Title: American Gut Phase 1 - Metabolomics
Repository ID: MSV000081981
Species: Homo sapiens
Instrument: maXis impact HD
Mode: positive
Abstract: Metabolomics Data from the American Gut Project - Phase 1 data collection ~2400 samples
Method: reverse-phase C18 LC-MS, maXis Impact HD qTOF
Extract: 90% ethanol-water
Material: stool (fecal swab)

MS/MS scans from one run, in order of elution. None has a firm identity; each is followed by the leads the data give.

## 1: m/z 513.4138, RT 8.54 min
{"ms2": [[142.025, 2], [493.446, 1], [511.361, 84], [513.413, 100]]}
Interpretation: Tentative composition C28H58NaO6+. This ion alone may not settle the call.

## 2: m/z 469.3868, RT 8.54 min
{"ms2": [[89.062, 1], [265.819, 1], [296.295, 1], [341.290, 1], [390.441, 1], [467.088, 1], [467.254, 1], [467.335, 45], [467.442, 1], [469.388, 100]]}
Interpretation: Tentative composition C26H54NaO5+. This ion alone may not settle the call.

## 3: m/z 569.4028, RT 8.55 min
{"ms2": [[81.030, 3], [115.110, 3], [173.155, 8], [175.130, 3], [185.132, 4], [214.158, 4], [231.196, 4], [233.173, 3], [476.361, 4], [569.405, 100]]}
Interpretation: Tentative composition C30H58NaO8+. This scan alone may not settle the call.

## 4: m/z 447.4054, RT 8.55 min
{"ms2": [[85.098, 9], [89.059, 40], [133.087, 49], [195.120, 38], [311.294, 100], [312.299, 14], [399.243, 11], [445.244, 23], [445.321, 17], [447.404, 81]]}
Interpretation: The ion is C26H55O5+. This scan alone may not settle the call. Much of the strong signal is not assigned to this ion.

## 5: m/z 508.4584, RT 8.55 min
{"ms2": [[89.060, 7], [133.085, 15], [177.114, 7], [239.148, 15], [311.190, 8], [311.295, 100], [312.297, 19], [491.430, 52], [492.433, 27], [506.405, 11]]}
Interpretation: Losses from the precursor: NH3 to 491.430. Ion C28H62NO6+, likely [M+NH4]+ of C28H58O6; structure open. Much of the strong signal is not assigned to this ion.

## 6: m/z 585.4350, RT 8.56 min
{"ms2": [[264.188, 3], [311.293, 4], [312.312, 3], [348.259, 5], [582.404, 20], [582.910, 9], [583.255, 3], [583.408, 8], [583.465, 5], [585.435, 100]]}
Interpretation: Tentative composition C31H62NaO8+. This scan alone may not settle the call.

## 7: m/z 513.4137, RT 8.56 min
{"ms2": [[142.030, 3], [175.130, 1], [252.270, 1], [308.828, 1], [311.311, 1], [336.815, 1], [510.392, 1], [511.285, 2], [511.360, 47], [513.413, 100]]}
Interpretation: Tentative composition C28H58NaO6+. This ion alone may not settle the call.

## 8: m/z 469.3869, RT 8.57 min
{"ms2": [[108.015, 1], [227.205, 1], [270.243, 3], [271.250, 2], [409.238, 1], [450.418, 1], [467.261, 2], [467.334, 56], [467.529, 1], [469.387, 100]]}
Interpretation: Tentative composition C26H54NaO5+. This ion alone may not settle the call.
